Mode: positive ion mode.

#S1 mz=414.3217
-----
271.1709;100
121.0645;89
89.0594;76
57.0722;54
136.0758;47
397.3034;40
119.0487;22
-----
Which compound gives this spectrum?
Tentative composition C23H44NO5+. Observed at 11.6 min.
Peaks: 119.0487: C8H7O+ | 121.0645: C8H9O+

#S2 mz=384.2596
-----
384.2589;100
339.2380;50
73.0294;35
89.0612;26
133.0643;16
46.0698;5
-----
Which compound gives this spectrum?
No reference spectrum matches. Formula: undetermined. Losses from the precursor: CH3NO to 339.2380. Fragments with one fitting formula: 73.0294 C3H5O2+. Observed at 11.6 min.

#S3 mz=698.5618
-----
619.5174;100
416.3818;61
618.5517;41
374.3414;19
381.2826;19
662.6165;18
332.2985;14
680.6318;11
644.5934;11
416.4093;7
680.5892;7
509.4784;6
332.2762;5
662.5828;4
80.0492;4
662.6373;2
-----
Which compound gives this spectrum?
Likely inorganic or metal-containing ion. This scan alone may not settle the call. Observed at 11.6 min.

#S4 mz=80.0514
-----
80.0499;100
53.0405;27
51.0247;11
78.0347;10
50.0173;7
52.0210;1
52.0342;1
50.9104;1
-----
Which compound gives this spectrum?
Ion formula C5H6N+; adduct and structure open. Observed at 11.6 min.

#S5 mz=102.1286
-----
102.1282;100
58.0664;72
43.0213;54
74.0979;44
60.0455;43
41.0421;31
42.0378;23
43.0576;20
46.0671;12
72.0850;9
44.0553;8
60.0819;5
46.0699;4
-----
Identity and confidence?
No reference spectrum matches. Formula: undetermined. Losses from the precursor: C2H4 to 74.0979, C4H8 to 46.0671. Fragments with one fitting formula: 60.0819 C3H10N+. Observed at 11.6 min.

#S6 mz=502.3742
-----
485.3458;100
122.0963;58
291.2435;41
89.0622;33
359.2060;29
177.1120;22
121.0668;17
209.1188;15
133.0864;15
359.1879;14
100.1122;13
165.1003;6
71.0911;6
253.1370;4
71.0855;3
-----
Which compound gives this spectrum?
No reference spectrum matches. Formula: undetermined. Losses from the precursor: NH3 to 485.3458. Fragments with one fitting formula: 122.0963 C8H12N+, 100.1122 C6H14N+. Observed at 11.6 min.

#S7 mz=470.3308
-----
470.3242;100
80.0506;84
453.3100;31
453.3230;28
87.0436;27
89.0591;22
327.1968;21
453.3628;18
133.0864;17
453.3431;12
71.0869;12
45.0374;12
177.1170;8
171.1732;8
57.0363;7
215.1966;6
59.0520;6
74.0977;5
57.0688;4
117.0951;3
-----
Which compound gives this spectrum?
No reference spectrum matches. Formula: undetermined. Fragments with one fitting formula: 89.0591 C4H9O2+, 87.0436 C4H7O2+, 80.0506 C5H6N+, 57.0688 C4H9+. Possible markers: 89.0591 (polyethylene glycol unit). Observed at 11.6 min.

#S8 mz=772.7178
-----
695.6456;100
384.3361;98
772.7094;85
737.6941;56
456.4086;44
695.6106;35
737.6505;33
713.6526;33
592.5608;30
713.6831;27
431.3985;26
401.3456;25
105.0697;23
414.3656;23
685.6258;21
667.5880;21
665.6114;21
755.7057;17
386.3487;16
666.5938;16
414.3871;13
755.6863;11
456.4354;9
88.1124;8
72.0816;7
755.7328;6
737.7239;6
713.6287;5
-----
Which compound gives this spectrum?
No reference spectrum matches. Formula: undetermined. Fragments with one fitting formula: 105.0697 C8H9+, 88.1124 C5H14N+, 72.0816 C4H10N+. Observed at 11.6 min.

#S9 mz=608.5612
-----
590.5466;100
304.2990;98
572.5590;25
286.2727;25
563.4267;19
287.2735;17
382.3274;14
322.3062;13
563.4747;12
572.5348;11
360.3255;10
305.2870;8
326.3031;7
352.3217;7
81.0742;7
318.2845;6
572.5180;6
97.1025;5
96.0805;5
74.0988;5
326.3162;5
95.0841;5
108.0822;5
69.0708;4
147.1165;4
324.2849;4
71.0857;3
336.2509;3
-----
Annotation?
Tentative composition C38H74NO4+. This ion alone may not settle the call. Observed at 11.7 min.

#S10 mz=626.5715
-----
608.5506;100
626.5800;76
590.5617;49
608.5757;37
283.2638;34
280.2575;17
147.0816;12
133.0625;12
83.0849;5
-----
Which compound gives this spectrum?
Tentative composition C38H76NO5+. This ion alone may not settle the call. Observed at 11.7 min.

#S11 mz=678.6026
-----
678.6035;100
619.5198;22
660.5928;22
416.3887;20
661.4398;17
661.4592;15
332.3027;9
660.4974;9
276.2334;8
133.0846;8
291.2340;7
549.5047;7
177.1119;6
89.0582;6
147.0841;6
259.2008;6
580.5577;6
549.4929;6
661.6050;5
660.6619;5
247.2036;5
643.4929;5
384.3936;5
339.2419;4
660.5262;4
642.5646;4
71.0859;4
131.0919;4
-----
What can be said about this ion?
Tentative composition C42H80NO5+. Observed at 11.7 min.

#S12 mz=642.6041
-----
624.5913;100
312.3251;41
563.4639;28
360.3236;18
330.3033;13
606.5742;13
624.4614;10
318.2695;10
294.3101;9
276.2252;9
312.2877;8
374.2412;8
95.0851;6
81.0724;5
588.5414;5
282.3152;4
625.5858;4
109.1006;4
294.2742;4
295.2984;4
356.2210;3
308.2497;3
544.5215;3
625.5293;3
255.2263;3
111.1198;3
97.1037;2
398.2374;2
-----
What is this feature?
Tentative composition C39H80NO5+. This scan alone may not settle the call. Observed at 11.7 min.
Peaks: 95.0851: C7H11+ | 109.1006: C8H13+ | 282.3152: C19H40N+ | 312.3251: C20H42NO+ | 624.5913: C39H78NO4+

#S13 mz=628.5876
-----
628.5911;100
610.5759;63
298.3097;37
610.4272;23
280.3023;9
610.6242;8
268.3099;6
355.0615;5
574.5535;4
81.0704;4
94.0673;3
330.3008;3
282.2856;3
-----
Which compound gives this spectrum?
C38H78NO5+; most likely C38H77NO5 as [M+H]+. No structure assigned. Class: Sphingolipids. Observed at 11.7 min.
Peaks: 81.0704: C6H9+ | 298.3097: C19H40NO+ | 330.3008: C19H40NO3+ | 574.5535: C38H72NO2+ | 610.5759: C38H76NO4+ | 628.5911: C38H78NO5+ precursor

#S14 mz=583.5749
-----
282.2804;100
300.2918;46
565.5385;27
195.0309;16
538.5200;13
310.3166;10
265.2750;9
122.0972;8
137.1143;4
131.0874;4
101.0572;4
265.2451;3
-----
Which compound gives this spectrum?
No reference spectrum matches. Candidate ion formulas, none certain: C36H75N2O3+ (score 0.15, explains 63%). Losses from the precursor: C2H7N to 538.5200. Fragments with one fitting formula: 122.0972 C8H12N+. Observed at 11.7 min.

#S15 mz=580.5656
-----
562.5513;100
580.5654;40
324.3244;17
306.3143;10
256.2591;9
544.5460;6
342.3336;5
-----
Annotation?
Ion formula C37H74NO3+; adduct and structure open. This scan alone may not settle the call. Observed at 11.8 min.

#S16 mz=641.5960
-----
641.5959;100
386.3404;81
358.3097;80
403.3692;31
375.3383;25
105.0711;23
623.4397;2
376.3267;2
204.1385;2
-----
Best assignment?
C42H77N2O2+; most likely C42H76N2O2 as [M+H]+. No structure assigned. Observed at 11.8 min.
Peaks: 358.3097: C24H40NO+ | 375.3383: C24H43N2O+ | 386.3404: C26H44NO+ | 403.3692: C26H47N2O+ | 641.5959: C42H77N2O2+ precursor
Ranked candidates for C42H76N2O2 [M+H]+: CCCCCCCCCCCCCCCCCC(=O)NCc1cccc(CNC(=O)CCCCCCCCCCCCCCC)c1 (in silico) (0.21) | not listed (0.79)

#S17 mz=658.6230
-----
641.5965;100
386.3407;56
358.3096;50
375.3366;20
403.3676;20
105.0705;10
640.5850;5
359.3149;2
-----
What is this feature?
Tentative composition C42H80N3O2+. Observed at 11.8 min.
Peaks: 105.0705: C8H9+ | 358.3096: C24H40NO+ | 375.3366: C24H43N2O+ | 386.3407: C26H44NO+ | 403.3676: C26H47N2O+ | 641.5965: C42H77N2O2+
Ranked candidates for C42H76N2O2 [M+NH4]+: CCCCCCCCCCCCCCCCCC(=O)NCc1cccc(CNC(=O)CCCCCCCCCCCCCCC)c1 (in silico) (0.20) | not listed (0.80)

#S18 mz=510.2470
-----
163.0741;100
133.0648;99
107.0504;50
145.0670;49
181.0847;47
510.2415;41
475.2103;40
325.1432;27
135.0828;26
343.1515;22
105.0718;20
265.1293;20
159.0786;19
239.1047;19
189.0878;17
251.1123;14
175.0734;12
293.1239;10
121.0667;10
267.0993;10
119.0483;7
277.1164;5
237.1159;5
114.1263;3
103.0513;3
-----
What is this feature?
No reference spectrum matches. Formula: undetermined. Losses from the precursor: H2O + NH3 to 475.2103. Fragments with one fitting formula: 107.0504 C7H7O+. Observed at 11.8 min.

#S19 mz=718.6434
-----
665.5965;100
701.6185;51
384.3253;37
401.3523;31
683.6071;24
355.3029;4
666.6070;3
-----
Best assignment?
C44H84N3O4+; most likely C44H80N2O4 as [M+NH4]+. No structure assigned. Observed at 11.8 min.
Peaks: 384.3253: C26H42NO+ | 401.3523: C26H45N2O+ | 665.5965: C44H77N2O2+ | 683.6071: C44H79N2O3+ | 701.6185: C44H81N2O4+
Ranked candidates for C44H80N2O4 [M+NH4]+: CCCCCCC(O)CCCCCCCCCCC(=O)NCc1cccc(CNC(=O)CCCCCCCCCCC(O)CCCCCC)c1 (0.30) | CCCCCCC(O)CCCCCCCCCCC(=O)NCc1ccc(CNC(=O)CCCCCCCCCCC(O)CCCCCC)cc1 (0.08) | not listed (0.62)

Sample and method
Source given for the study: unidentified soil organisms
Acquired on: TripleTOF 5600
Material: soil
Method: positive mode, TripleTOF 5600
Title: Nitrogen deposition soil samples
Keywords: untargeted soil metabolomics
